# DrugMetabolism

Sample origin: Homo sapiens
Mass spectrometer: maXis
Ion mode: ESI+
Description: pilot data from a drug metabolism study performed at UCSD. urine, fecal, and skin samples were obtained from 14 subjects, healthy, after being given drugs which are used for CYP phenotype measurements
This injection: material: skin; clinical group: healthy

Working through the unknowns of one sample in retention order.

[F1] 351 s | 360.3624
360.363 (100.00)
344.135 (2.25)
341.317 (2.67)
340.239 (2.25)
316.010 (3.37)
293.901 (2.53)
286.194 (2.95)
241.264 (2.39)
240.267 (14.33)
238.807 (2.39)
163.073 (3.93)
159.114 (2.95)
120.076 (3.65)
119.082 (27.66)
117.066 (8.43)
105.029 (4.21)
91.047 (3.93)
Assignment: Ion formula probably C25H46N+.

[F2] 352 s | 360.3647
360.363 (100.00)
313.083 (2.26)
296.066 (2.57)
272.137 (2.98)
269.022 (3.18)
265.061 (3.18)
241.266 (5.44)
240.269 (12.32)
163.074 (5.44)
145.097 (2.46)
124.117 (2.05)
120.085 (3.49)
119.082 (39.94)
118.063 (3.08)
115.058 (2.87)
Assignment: Ion formula probably C25H46N+. A better scan would help confirm this.

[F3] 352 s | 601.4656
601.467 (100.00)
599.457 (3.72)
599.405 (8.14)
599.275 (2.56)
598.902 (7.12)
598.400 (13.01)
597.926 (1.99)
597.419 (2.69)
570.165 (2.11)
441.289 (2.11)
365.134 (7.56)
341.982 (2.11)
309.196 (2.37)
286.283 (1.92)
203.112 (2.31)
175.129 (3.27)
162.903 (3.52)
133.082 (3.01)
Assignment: Ion formula probably C32H66NaO8+. This ion alone may not settle the call.

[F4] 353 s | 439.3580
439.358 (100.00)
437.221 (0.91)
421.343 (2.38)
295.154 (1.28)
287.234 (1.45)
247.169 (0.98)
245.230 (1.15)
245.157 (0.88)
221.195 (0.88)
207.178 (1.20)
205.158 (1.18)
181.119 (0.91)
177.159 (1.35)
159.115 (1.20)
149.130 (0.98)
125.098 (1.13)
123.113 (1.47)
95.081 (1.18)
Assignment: Ion formula probably C30H47O2+.

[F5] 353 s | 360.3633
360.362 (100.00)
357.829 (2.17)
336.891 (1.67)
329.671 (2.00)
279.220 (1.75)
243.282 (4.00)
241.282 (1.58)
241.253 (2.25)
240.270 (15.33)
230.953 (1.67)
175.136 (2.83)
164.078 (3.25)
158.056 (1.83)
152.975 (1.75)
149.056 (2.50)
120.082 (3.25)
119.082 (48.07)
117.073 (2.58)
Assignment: Ion formula probably C25H46N+. A better scan would help confirm this.

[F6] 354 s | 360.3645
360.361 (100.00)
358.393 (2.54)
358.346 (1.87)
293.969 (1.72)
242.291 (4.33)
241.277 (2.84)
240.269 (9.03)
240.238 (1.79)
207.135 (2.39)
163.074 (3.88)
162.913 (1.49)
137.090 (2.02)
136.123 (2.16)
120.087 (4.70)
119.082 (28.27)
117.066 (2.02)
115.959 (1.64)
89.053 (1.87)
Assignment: Ion formula probably C25H46N+. A better scan would help confirm this.

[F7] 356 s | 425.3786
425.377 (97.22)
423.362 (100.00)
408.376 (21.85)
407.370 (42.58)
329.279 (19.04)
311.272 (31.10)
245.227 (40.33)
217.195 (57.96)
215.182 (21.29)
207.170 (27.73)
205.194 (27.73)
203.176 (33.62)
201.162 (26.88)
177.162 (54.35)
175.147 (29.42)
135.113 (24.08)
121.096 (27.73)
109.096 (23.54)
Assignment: Composition C30H49O+; not identified further.

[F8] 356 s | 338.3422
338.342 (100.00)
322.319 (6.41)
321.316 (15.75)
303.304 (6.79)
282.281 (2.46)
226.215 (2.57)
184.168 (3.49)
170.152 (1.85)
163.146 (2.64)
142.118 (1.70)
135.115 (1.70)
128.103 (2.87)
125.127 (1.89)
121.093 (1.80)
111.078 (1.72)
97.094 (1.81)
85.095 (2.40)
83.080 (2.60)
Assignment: Tentatively the lipid FA 22:1 amide (C22H43NO, [M+H]+). A better scan would help confirm this.
Fragment ions: m/z 135.115 C10H15+; m/z 163.146 C12H19+; m/z 170.152 C10H20NO+; m/z 184.168 C11H22NO+; m/z 226.215 C14H28NO+; m/z 282.281 C18H36NO+; m/z 303.304 C22H39+; m/z 321.316 C22H41O+; m/z 338.342 precursor
